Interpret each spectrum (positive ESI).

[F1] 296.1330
**main peaks (>15%)** 164.0928 [C7H10N5+ (C5H8O4 lost)]	140.9068	132.9055	123.0629	122.0585	121.0478	120.0421	108.0544 [C5H6N3+ (C7H12N2O4 lost)]	104.9562	94.0397 [C4H4N3+]
**other peaks (<15%)** 150.0755	149.0648	119.0341	116.9171	93.0370	82.0365	73.0248	71.0585	69.0442 [C3H5N2+]	57.9348	55.9337	55.0188 [C3H3O+]
Likely N6,N6-Dimethyladenosine, CN(C)c1ncnc2c1ncn2C1OC(CO)C(O)C1O or a close isomer (C12H17N5O4, [M+H]+). Class: Purine nucleosides. RT 0.7 min.
Ranked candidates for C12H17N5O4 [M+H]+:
  N6,N6-Dimethyladenosine, CN(C)c1ncnc2c1ncn2C1OC(CO)C(O)C1O, p=0.33
  N(6),2'-O-dimethyladenosine, CNc1ncnc2c1ncn2C1OC(CO)C(O)C1OC, p=0.04
  none of these, p=0.63

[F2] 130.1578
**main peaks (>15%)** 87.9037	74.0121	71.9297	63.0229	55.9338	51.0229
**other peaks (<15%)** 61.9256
The ion is C8H20N+. This scan alone may not settle the call. RT 0.9 min.

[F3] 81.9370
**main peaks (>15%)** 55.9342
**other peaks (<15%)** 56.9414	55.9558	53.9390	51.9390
Reads as inorganic or metal-containing ion. RT 0.4 min.

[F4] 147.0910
**main peaks (>15%)** 104.0486 [C7H6N+ (C2H5N lost)]	102.0337 [C7H4N+ (C2H7N lost)]	91.0509	77.0397 [C6H5+ phenyl]	65.0379 [C5H5+ (C4H6N2 lost)]	52.0252	51.0226 [C4H3+ (C5H8N2 lost)]	50.0145
**other peaks (<15%)** 143.0593	131.0581	117.0528	105.0448 [C6H5N2+ (C3H6 lost)]	90.0387	81.0435 [C4H5N2+ (C5H6 lost)]	79.0327	78.0470	64.0266	63.0215 [C5H3+ (C4H8N2 lost)]	62.0181	53.0350
Likely Dimethylbenzimidazole, Cc1cc2nc[nH]c2cc1C (C9H10N2, [M+H]+). RT 0.9 min.
Ranked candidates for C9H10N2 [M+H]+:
  Dimethylbenzimidazole, Cc1cc2nc[nH]c2cc1C, p=0.70
  none of these, p=0.30

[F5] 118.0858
**main peaks (>15%)** 63.9258	58.0645 [C3H8N+ (C2H4O2 lost)]	55.9328	53.9391	51.0219 [C4H3+ (CH9NO2 lost)]
The ion is C5H12NO2+. This scan alone may not settle the call. RT 0.5 min.

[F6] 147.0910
**main peaks (>15%)** 116.0493 [C8H6N+ (CH5N lost)]	114.0296	104.0479 [C7H6N+ (C2H5N lost)]	78.0351 [C5H4N+ (C4H7N lost)]	77.0385 [C6H5+ (C3H6N2 lost)]	63.0215 [C5H3+ (C4H8N2 lost)]	54.0343 [C3H4N+ (C6H7N lost)]	53.0378 [C4H5+ (C5H6N2 lost)]	51.0227 [C4H3+ (C5H8N2 lost)]
**other peaks (<15%)** 131.0609 [C8H7N2+ (CH4 lost)]	105.0496	102.0301	88.0228	80.0503 [C5H6N+ (C4H5N lost)]	74.0136	65.0397 [C5H5+ (C4H6N2 lost)]	64.0163 [C4H2N+ (C5H9N lost)]	52.0235	50.0146
Tentatively Dimethylbenzimidazole, Cc1cc2nc[nH]c2cc1C (C9H10N2, [M+H]+). RT 1.0 min.
Ranked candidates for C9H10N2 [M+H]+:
  Dimethylbenzimidazole, Cc1cc2nc[nH]c2cc1C, p=0.70
  none of these, p=0.30

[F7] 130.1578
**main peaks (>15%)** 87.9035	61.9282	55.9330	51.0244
Tentative composition C8H20N+. This scan alone may not settle the call. Much of the strong signal is not assigned to this ion. RT 0.8 min.

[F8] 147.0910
**main peaks (>15%)** 131.0610 [C8H7N2+ (CH4 lost)]	77.0380 [C6H5+ phenyl]	65.0393 [C5H5+ (C4H6N2 lost)]	63.0220 [C5H3+ (C4H8N2 lost)]	52.0175 [C3H2N+ (C6H9N lost)]	51.0225 [C4H3+ (C5H8N2 lost)]
**other peaks (<15%)** 105.0530	104.0478 [C7H6N+ (C2H5N lost)]	91.0535 [C7H7+ (C2H4N2 lost)]	89.0390 [C7H5+ (C2H6N2 lost)]	78.0453	78.0327 [C5H4N+ (C4H7N lost)]	74.0151	62.0127	61.0056	58.9609	53.0327
Likely Dimethylbenzimidazole, Cc1cc2nc[nH]c2cc1C (C9H10N2, [M+H]+). RT 1.0 min.
Ranked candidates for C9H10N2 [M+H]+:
  Dimethylbenzimidazole, Cc1cc2nc[nH]c2cc1C, p=0.70
  none of these, p=0.30

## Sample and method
Source: Antarctic bacteria
MS platform: Agilent QTOF
Run details: medium: ISP4
Project: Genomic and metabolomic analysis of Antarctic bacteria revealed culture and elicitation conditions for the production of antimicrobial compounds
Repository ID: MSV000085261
